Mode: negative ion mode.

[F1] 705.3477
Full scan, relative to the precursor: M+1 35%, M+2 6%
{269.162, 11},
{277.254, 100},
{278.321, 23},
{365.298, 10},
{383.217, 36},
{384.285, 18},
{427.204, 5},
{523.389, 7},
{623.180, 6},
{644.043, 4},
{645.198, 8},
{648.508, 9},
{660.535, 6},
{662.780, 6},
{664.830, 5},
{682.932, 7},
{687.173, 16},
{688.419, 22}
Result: Ranked ion formulas (unconfirmed): C42H49N4O4S-, score 0.09. Retention time: 89.4 min. Collision energy 35.

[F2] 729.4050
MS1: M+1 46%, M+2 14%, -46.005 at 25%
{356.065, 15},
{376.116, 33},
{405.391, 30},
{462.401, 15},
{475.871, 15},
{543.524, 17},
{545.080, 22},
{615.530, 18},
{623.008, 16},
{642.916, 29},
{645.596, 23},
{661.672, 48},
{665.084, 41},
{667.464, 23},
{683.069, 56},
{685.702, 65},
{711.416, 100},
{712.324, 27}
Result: Ion formula probably C37H61O14-. Another ion of the same compound would help confirm this. Some main peaks are unassigned, so the spectrum may be mixed. Retention time: 89.4 min. Collision energy 35.

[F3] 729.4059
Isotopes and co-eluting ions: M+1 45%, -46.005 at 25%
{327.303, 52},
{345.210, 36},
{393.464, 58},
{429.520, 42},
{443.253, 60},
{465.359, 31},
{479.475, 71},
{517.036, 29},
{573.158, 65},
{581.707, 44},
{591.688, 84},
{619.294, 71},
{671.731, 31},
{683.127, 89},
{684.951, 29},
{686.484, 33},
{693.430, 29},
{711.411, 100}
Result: Ion formula probably C37H61O14-. Some main peaks are unassigned, so the spectrum may be mixed. Retention time: 89.5 min. Collision energy 35.

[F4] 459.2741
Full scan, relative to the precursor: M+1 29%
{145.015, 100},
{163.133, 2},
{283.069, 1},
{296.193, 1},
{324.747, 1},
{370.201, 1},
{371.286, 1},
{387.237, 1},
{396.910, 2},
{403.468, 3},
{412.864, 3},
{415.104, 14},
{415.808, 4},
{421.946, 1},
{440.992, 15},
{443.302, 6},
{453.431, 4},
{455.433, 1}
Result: Ranked ion formulas (unconfirmed): C27H39O6-, score 0.27. Retention time: 89.6 min. Collision energy 35.

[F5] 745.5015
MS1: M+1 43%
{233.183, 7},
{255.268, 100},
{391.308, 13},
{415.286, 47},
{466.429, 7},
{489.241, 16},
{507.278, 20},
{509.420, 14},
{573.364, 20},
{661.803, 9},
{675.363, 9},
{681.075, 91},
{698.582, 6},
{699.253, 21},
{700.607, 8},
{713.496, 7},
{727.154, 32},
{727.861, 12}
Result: Ion formula probably C40H74O10P-. This scan alone may not settle the call. Retention time: 89.6 min. Collision energy 35.

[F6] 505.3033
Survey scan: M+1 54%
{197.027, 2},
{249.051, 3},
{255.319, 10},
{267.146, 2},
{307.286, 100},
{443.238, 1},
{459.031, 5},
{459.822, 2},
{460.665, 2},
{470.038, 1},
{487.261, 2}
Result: Ranked ion formulas (unconfirmed): C26H41N4O6-, score 0.12. Retention time: 89.6 min. Collision energy 35.

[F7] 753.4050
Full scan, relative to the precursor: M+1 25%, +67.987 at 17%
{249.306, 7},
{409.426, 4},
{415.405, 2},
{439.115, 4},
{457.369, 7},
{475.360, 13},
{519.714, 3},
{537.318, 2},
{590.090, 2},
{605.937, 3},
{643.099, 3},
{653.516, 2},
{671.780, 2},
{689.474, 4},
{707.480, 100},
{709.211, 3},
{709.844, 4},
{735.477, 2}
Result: Ion formula probably C39H61O14-. This scan alone may not settle the call. Some main peaks are unassigned, so the spectrum may be mixed. Retention time: 89.9 min. Collision energy 35.

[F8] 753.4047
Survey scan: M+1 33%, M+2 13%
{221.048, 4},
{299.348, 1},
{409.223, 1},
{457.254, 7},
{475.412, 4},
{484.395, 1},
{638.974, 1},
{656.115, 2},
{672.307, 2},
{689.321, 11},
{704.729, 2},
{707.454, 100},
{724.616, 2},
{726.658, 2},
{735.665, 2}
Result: Ion formula probably C39H61O14-. This scan alone may not settle the call. Some main peaks are unassigned, so the spectrum may be mixed. Retention time: 89.9 min. Collision energy 35.

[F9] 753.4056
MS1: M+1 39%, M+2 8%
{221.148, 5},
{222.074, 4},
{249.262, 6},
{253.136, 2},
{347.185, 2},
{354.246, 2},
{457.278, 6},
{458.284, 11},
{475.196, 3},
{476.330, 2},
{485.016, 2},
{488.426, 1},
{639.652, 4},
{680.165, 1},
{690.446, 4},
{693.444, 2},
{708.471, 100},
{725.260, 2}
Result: Ion formula probably C39H61O14-. This scan alone may not settle the call. Some main peaks are unassigned, so the spectrum may be mixed. Retention time: 90.0 min. Collision energy 35.

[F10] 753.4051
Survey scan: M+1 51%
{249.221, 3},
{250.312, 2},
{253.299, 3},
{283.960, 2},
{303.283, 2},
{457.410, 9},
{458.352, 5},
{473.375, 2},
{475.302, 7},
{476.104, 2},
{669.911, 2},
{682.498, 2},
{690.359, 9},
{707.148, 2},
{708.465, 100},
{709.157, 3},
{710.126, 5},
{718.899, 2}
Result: Ion formula probably C39H61O14-. This scan alone may not settle the call. Some main peaks are unassigned, so the spectrum may be mixed. Retention time: 90.1 min. Collision energy 35.

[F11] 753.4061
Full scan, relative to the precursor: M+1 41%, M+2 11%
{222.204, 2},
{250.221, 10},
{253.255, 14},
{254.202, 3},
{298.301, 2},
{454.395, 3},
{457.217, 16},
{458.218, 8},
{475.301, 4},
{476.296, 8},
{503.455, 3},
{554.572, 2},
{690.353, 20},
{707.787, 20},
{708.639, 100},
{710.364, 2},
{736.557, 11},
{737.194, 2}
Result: Ion formula probably C39H61O14-. This scan alone may not settle the call. Some main peaks are unassigned, so the spectrum may be mixed. Retention time: 90.1 min. Collision energy 35.

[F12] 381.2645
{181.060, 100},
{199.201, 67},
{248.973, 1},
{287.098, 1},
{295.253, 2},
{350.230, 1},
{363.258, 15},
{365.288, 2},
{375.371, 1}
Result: The ion is C22H37O5-. Some main peaks are unassigned, so the spectrum may be mixed. Retention time: 90.2 min. Collision energy 35.

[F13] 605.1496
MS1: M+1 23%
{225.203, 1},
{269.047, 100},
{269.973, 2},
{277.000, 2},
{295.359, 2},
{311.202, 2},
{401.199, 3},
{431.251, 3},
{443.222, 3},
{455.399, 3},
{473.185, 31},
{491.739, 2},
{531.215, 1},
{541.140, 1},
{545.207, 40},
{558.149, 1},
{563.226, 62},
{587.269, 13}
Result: Ion formula probably C28H29O15-. This scan alone may not settle the call. Retention time: 90.2 min. Collision energy 35.

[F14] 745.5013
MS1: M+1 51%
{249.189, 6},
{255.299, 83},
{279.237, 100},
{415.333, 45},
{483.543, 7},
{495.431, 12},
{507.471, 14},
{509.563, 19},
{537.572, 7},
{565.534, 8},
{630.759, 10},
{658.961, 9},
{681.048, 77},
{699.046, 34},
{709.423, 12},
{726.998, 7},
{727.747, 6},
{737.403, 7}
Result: Ion formula probably C40H74O10P-. Some main peaks are unassigned, so the spectrum may be mixed. Retention time: 90.3 min. Collision energy 35.

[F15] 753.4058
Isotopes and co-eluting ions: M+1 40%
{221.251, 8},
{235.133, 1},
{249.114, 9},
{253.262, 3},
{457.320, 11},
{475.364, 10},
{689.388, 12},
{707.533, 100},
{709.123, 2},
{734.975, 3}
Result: Ion formula probably C39H61O14-. Some main peaks are unassigned, so the spectrum may be mixed. Retention time: 90.3 min. Collision energy 35.

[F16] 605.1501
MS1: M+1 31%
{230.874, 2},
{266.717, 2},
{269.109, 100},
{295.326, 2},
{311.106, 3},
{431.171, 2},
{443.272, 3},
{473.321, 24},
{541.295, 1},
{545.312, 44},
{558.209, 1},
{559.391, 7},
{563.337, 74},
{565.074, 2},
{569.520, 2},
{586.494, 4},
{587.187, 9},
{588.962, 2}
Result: Ion formula probably C28H29O15-. This scan alone may not settle the call. Some main peaks are unassigned, so the spectrum may be mixed. Retention time: 90.3 min. Collision energy 35.

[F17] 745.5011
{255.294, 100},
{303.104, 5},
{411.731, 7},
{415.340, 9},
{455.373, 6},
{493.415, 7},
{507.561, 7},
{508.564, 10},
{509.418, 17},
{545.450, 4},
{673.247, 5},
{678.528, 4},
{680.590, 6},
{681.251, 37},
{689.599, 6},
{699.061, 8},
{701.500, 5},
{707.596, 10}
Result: Ion formula probably C40H74O10P-. This scan alone may not settle the call. Some main peaks are unassigned, so the spectrum may be mixed. The spectrum may be mixed. Retention time: 90.4 min. Collision energy 35.

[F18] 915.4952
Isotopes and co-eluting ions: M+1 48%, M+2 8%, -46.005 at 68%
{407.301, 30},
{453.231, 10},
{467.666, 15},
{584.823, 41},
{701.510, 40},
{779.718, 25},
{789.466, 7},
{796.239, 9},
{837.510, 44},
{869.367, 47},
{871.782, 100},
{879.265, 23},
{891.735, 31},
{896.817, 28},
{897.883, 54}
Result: Ion formula probably C46H75O18-. Another ion of the same compound would help confirm this. Some main peaks are unassigned, so the spectrum may be mixed. Retention time: 90.7 min. Collision energy 35.

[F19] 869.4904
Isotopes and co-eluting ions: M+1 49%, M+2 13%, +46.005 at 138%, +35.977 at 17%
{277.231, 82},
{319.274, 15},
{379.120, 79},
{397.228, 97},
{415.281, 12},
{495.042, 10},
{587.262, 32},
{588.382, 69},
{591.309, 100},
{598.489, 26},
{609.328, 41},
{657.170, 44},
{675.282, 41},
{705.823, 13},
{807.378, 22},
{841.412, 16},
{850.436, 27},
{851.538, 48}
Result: Ion formula probably C45H73O16-. This scan alone may not settle the call. Some main peaks are unassigned, so the spectrum may be mixed. Retention time: 90.8 min. Collision energy 35.

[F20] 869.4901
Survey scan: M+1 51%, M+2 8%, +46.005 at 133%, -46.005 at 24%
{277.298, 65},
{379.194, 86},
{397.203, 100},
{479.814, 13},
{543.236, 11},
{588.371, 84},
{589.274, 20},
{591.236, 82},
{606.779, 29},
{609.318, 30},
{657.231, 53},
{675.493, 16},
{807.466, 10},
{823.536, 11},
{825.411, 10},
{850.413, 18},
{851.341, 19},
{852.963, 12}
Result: Ion formula probably C45H73O16-. This scan alone may not settle the call. Retention time: 90.8 min. Collision energy 35.

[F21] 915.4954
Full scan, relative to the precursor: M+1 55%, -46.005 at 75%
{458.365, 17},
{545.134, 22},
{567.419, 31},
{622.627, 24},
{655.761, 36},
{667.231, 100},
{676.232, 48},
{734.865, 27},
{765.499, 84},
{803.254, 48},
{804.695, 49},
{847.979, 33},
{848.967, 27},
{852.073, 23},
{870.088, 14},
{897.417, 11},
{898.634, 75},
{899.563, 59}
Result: Ion formula probably C46H75O18-. Another ion of the same compound would help confirm this. Some main peaks are unassigned, so the spectrum may be mixed. Retention time: 90.9 min. Collision energy 35.

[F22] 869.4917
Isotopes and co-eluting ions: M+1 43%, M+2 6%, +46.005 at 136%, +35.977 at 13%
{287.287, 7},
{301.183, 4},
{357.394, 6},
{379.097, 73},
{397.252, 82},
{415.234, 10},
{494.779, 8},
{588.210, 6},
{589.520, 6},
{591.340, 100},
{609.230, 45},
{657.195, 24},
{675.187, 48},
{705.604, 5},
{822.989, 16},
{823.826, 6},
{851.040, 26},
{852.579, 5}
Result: Ion formula probably C45H73O16-. This scan alone may not settle the call. Retention time: 90.9 min. Collision energy 35.

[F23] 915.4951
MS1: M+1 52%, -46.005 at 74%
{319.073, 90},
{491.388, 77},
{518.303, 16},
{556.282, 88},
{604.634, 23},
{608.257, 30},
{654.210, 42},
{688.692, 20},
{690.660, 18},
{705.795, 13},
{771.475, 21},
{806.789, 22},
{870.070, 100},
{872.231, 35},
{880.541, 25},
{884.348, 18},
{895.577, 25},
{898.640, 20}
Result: Ion formula probably C46H75O18-. Another ion of the same compound would help confirm this. Some main peaks are unassigned, so the spectrum may be mixed. Retention time: 90.9 min. Collision energy 35.

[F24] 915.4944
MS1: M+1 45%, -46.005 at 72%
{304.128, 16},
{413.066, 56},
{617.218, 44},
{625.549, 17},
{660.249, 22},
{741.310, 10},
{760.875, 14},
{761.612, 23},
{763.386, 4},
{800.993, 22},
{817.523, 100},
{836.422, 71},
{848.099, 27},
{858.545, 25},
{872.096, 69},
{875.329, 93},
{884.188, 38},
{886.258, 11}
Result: Ion formula probably C46H75O18-. Another ion of the same compound would help confirm this. Some main peaks are unassigned, so the spectrum may be mixed. Retention time: 90.9 min. Collision energy 35.

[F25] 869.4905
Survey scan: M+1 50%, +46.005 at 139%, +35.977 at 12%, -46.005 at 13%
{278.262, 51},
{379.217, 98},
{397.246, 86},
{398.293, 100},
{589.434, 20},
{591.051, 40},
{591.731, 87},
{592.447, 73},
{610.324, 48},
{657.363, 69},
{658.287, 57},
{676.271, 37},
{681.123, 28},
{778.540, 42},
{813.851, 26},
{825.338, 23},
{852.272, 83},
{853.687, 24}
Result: Ion formula probably C45H73O16-. This scan alone may not settle the call. Some main peaks are unassigned, so the spectrum may be mixed. Retention time: 90.9 min. Collision energy 35.

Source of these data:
Listed for the study as a whole: Petroselinum crispum, blank sample
Instrument: LTQ-FT (Thermo Fisher Scientific)
Sample metadata: tissue: shoot; cultivar: Paramount; treatment: cultivation shelf grown, 15N labeled; organism: Petroselinum crispum
Data set: LC-MS analysis of parsley
